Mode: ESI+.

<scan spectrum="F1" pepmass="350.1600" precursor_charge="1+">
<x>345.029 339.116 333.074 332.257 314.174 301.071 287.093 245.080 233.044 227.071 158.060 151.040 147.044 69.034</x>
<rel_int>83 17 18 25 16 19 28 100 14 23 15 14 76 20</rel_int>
<assignment>"" "" "" "" "" "" "C16H15O5+ loss of C2H9NO" "C14H13O4+ loss of C4H11NO2" "C12H9O5+ loss of C6H15NO" "" "C10H8NO+ loss of C8H16O5" "C8H7O3+ loss of C10H17NO3" "C9H7O2+" "C4H5O+"</assignment>
</scan>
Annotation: C18H24NO6+; most likely C18H20O6 as [M+NH4]+. No structure assigned. This scan alone may not settle the call. Elutes at 5.5 min.
Candidates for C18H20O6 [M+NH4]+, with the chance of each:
11% CCOC1c2c(ccc3ccc(=O)oc23)OC(C)(C)C1OC(C)=O (in silico)
89% something else

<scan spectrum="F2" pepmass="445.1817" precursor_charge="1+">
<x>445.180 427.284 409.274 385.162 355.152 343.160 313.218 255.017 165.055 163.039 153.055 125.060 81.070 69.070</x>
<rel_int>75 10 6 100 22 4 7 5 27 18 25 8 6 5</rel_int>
<assignment>"precursor" "" "" "C20H26NaO6+ loss of C2H4O2" "C19H24NaO5+ loss of C3H6O3" "" "" "" "C9H9O3+" "C9H7O3+" "C8H9O3+" "C7H9O2+" "C6H9+" "C5H9+"</assignment>
</scan>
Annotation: Tentative composition C22H30NaO8+. Elutes at 5.1 min.

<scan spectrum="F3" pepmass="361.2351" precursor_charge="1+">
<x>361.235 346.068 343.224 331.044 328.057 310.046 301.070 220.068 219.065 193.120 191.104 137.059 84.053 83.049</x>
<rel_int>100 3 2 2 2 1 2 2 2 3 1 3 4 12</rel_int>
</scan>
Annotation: Tentative composition C20H34NaO4+. Elutes at 5.8 min.

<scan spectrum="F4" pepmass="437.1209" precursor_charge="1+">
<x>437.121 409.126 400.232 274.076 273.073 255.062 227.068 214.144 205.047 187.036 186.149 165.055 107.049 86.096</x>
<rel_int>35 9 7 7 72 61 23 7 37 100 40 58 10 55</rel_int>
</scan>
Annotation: Fragments with one fitting formula: 107.049 C7H7O+, 86.096 C5H12N+. Often a marker: 86.096 (leucine or isoleucine immonium); isomers are possible. No confident formula. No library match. Elutes at 5.4 min.

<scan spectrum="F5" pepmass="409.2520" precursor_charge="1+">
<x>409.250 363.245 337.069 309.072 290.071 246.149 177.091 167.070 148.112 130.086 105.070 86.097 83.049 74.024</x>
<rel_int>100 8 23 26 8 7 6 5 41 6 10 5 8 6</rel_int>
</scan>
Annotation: Fragments with one fitting formula: 148.112 C10H14N+, 130.086 C6H12NO2+, 105.070 C8H9+, 86.097 C5H12N+, 74.024 C2H4NO2+. No confident formula. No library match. Elutes at 5.7 min.

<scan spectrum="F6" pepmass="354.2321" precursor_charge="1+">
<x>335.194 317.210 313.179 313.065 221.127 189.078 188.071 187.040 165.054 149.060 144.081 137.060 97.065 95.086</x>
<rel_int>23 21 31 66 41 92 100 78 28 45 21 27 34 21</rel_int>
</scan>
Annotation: Fragments with one fitting formula: 144.081 C10H10N+, 97.065 C6H9O+, 95.086 C7H11+. No confident formula. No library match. Elutes at 5.0 min.

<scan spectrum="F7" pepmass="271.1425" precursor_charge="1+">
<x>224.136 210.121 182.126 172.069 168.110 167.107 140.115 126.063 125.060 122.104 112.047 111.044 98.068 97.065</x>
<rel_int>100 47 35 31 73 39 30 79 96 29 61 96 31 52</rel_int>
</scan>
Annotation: No confident formula. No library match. Elutes at 5.0 min.

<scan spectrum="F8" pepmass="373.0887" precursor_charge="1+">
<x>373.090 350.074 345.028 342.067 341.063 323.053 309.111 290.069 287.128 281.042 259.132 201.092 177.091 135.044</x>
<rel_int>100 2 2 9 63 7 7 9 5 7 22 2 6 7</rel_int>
<assignment>"precursor" "" "" "" "C16H14NaO7+ loss of CH4O" "" "" "" "" "C14H10NaO5+ loss of C3H8O3" "" "" "C11H13O2+ loss of C6H5NaO6" "C8H7O2+"</assignment>
</scan>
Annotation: C17H18NaO8+; most likely C17H18O8 as [M+Na]+. No structure assigned. Elutes at 5.7 min.

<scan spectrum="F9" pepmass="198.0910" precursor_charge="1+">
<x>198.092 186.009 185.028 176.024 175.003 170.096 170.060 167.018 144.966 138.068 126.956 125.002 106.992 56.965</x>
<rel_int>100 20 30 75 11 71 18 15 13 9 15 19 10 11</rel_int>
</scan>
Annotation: Tentative composition C13H12NO+. Elutes at 5.9 min.

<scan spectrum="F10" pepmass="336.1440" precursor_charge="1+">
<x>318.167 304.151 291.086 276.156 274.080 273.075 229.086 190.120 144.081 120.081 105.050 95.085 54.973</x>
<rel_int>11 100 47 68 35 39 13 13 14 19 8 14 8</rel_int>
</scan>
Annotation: Mass differences fit C2H7N to 291.086. Fragments with one fitting formula: 144.081 C10H10N+, 120.081 C8H10N+, 95.085 C7H11+. Often a marker: 120.081 (phenylalanine immonium); isomers are possible. No confident formula. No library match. Elutes at 5.0 min.

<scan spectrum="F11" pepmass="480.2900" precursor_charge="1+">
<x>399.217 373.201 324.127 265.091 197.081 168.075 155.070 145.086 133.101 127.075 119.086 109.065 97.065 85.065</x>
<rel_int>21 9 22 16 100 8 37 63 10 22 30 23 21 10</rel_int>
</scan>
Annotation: Fragments with one fitting formula: 133.101 C10H13+, 119.086 C9H11+, 109.065 C7H9O+, 85.065 C5H9O+. No confident formula. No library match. Elutes at 5.6 min.

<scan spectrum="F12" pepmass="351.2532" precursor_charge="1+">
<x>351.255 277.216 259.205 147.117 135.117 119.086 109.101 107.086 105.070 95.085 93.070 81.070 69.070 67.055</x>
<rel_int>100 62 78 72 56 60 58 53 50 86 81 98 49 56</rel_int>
<assignment>"precursor" "C18H29O2+ loss of C3H6O2" "C18H27O+ loss of C3H8O3" "C11H15+" "C10H15+" "C9H11+" "C8H13+" "C8H11+" "C8H9+" "C7H11+" "C7H9+" "C6H9+" "C5H9+" "C5H7+"</assignment>
</scan>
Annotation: A weak lead: MG 18:3;O, C21H36O5, [M+H-H2O]+. Elutes at 5.4 min.

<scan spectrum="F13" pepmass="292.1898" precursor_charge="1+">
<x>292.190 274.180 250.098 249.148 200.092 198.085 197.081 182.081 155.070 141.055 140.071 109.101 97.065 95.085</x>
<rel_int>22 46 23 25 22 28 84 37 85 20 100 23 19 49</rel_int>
<assignment>"precursor" "C17H24NO2+ loss of H2O" "" "C15H21O3+ loss of C2H5N" "" "" "" "C9H12NO3+ loss of C8H14" "C8H11O3+ loss of C9H15N" "C7H9O3+ loss of C10H17N" "C7H10NO2+ loss of C10H16O" "C8H13+ loss of C9H13NO3" "C6H9O+ loss of C11H17NO2" "C7H11+ loss of C10H15NO3"</assignment>
</scan>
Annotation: Tentative composition C17H26NO3+. Elutes at 4.9 min.

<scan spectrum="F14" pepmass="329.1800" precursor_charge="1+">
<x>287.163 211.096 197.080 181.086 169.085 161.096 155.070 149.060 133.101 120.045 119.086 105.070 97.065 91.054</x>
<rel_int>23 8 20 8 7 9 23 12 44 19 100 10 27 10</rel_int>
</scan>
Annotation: Fragments with one fitting formula: 133.101 C10H13+, 119.086 C9H11+, 105.070 C8H9+, 91.054 C7H7+. Formula candidates: C13H29O9+ (score 0.33, explains 84%). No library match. Elutes at 5.0 min.

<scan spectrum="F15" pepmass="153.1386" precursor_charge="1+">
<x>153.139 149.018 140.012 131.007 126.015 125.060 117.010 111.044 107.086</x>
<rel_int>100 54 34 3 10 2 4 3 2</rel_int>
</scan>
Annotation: Tentative composition C9H17N2+. Another ion of the same compound would help confirm this. Elutes at 5.2 min.

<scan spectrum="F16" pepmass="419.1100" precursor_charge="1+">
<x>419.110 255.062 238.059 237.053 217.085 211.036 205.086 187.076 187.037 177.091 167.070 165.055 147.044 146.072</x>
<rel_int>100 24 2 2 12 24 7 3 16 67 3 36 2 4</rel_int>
<assignment>"precursor" "C13H12NaO4+ loss of C9H8O3" "" "" "C13H13O3+" "C11H8NaO3+" "C12H13O3+" "C12H11O2+" "C9H8NaO3+" "C11H13O2+" "C9H11O3+" "C9H9O3+" "" ""</assignment>
</scan>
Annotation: [M+Na]+ of C22H20O7; probably CC=CC1=CC2=CC(=O)C(C)(OC(=O)c3c(C)cc(O)cc3OC)C(=O)C2=CO1 or a near isomer. Likely class: Azaphilones. Elutes at 5.7 min.
Candidates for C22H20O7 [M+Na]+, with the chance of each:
35% CC=CC1=CC2=CC(=O)C(C)(OC(=O)c3c(C)cc(O)cc3OC)C(=O)C2=CO1
65% something else

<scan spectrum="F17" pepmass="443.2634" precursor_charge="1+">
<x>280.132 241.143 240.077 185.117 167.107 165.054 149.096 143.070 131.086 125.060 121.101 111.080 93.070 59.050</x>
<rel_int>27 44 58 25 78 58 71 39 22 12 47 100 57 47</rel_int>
<assignment>"C15H20O5+•" "C13H21O4+" "" "C10H17O3+" "C10H15O2+" "C9H9O3+" "C10H13O+" "C7H11O3+" "C10H11+" "C7H9O2+" "C9H13+" "C7H11O+" "C7H9+" "C3H7O+"</assignment>
</scan>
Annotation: C23H39O8+; most likely C23H38O8 as [M+H]+. No structure assigned. Elutes at 5.9 min.
Candidates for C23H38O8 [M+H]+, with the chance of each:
11% CCC(=O)OC(C)CC1CCC(C(C)C(=O)OC(C)CC2CCC(C(C)C(=O)O)O2)O1 (in silico)
89% something else

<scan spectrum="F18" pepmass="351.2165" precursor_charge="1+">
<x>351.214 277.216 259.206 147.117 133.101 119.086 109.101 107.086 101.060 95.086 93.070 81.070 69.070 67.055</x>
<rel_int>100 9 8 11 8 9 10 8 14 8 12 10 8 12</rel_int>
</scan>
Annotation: Mass differences fit C2H2O3 to 277.216. Fragments with one fitting formula: 147.117 C11H15+, 133.101 C10H13+, 119.086 C9H11+, 109.101 C8H13+, 107.086 C8H11+, 101.060 C5H9O2+, 95.086 C7H11+, 93.070 C7H9+, 81.070 C6H9+, 69.070 C5H9+, 67.055 C5H7+. No confident formula. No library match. Elutes at 5.3 min.

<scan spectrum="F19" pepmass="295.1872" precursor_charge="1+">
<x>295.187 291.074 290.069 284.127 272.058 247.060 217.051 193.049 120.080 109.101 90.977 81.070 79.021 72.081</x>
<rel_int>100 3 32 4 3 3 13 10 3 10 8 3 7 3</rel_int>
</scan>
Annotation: Fragments with one fitting formula: 120.080 C8H10N+, 109.101 C8H13+, 81.070 C6H9+, 72.081 C4H10N+. No confident formula. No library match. Elutes at 5.7 min.

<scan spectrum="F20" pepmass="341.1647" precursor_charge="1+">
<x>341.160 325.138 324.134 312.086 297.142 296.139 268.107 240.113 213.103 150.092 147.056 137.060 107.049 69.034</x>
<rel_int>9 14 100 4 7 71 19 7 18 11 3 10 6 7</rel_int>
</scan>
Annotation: Fragments with one fitting formula: 150.092 C9H12NO+, 69.034 C4H5O+. No confident formula. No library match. Elutes at 5.2 min.

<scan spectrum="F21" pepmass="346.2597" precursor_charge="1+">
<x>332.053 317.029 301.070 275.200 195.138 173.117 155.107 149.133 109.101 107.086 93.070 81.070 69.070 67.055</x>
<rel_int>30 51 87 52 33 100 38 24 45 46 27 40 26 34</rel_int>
<assignment>"" "" "" "C18H27O2+ loss of H9NO3" "" "C9H17O3+ loss of C9H19NO2" "C9H15O2+ loss of C9H21NO3" "C11H17+ loss of C7H19NO5" "C8H13+" "C8H11+" "C7H9+" "C6H9+" "C5H9+" "C5H7+"</assignment>
</scan>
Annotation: Tentative composition C18H36NO5+. Elutes at 5.3 min.

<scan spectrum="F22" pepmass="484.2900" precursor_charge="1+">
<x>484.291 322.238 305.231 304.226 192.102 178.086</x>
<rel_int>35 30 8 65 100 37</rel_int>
<assignment>"precursor" "C19H32NO3+ loss of C6H10O5" "" "C19H30NO2+ loss of C6H12O6" "C11H14NO2+" "C10H12NO2+"</assignment>
</scan>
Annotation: [M+H]+ of C25H41NO8; a weak lead is COc1c(C)[nH]c2c(c1=O)C(CCCCCCC(C)OC1OC(CO)C(O)C(O)C1O)CCC2 or something close to it. Elutes at 5.7 min.
Candidates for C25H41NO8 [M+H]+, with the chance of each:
37% COc1c(C)[nH]c2c(c1=O)C(CCCCCCC(C)OC1OC(CO)C(O)C(O)C1O)CCC2
3% CCCCCCCCC1CCC(OC2OC(CO)C(O)C(O)C2O)c2[nH]c(C)c(OC)c(=O)c21 (in silico)
3% CCCC(CCCCC1CCCc2[nH]c(C)c(OC)c(=O)c21)OC1OC(CO)C(O)C(O)C1O (in silico)
57% something else

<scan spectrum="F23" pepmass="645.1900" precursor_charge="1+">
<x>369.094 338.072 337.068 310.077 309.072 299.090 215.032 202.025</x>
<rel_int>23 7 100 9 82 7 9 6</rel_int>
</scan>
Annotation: Formula candidates: C23H38N2O17P+ (score 0.17, explains 91%). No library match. Elutes at 5.7 min.

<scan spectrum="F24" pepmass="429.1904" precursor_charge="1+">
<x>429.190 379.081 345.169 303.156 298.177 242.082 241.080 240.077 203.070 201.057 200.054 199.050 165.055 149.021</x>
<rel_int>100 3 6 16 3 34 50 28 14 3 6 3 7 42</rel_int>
<assignment>"precursor" "" "" "C16H24NaO4+ loss of C6H6O3" "" "" "" "C13H13NaO3+•" "C12H11O3+" "" "" "" "C9H9O3+" "C6H6NaO3+"</assignment>
</scan>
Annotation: Tentative composition C22H30NaO7+. Another ion of the same compound would help confirm this. Elutes at 5.3 min.

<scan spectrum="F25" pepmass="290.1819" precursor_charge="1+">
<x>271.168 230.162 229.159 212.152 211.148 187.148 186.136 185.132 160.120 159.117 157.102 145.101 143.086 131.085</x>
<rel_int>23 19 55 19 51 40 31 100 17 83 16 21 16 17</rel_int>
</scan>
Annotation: No confident formula. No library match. Elutes at 5.7 min.

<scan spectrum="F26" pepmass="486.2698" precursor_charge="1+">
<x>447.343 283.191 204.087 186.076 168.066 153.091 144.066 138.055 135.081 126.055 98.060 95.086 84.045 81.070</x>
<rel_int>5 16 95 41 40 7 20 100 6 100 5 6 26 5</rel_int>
<assignment>"" "C16H27O4+" "C8H14NO5+" "C8H12NO4+" "C8H10NO3+" "C9H13O2+" "C6H10NO3+" "C7H8NO2+" "C9H11O+" "C6H8NO2+" "C5H8NO+" "C7H11+" "C4H6NO+" "C6H9+"</assignment>
</scan>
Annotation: C24H40NO9+; most likely C24H39NO9 as [M+H]+. No structure assigned. Likely class: Organooxygen compounds. Elutes at 5.3 min.

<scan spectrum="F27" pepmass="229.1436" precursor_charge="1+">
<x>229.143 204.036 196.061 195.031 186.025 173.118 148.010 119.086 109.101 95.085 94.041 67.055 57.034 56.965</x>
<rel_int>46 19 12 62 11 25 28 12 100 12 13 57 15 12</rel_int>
<assignment>"precursor" "" "" "" "" "C9H17O3+ loss of C3H4O" "" "C9H11+ loss of C3H10O4" "C8H13+ loss of C4H8O4" "C7H11+ loss of C5H10O4" "C6H6O+•" "C5H7+ loss of C7H14O4" "C3H5O+ loss of C9H16O3" ""</assignment>
</scan>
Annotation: Tentative composition C12H21O4+. Elutes at 5.4 min.

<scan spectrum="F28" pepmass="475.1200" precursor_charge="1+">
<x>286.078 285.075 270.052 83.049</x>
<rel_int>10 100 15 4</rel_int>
<assignment>"" "C16H13O5+ loss of C7H10O6" "C15H10O5+•" "C5H7O+"</assignment>
</scan>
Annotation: [M+H]+ of C23H22O11; a weak lead is COC(=O)C1OC(Oc2cc3oc(-c4ccccc4)cc(=O)c3c(O)c2OC)C(O)C(O)C1O or something close to it. Likely class: Flavonoids. Elutes at 5.9 min.
Candidates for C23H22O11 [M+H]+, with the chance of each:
35% COC(=O)C1OC(Oc2cc3oc(-c4ccccc4)cc(=O)c3c(O)c2OC)C(O)C(O)C1O
65% something else

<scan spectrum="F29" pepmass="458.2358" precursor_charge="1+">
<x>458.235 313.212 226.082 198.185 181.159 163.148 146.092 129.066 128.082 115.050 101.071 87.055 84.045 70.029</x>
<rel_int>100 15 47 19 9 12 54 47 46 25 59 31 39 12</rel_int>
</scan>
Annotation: Fragments with one fitting formula: 163.148 C12H19+, 129.066 C5H9N2O2+, 128.082 C5H10N3O+, 115.050 C4H7N2O2+, 101.071 C4H9N2O+, 87.055 C3H7N2O+, 84.045 C4H6NO+, 70.029 C3H4NO+. Often a marker: 84.045 (glutamate or glutamine fragment); isomers are possible. No confident formula. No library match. Elutes at 5.5 min.

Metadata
Instrument: Q-Exactive plus
Run details: run type: standard; method: MS1 resolution 17K, TOP8; material: NIH standard mixture; dose: concentration level 1
Study: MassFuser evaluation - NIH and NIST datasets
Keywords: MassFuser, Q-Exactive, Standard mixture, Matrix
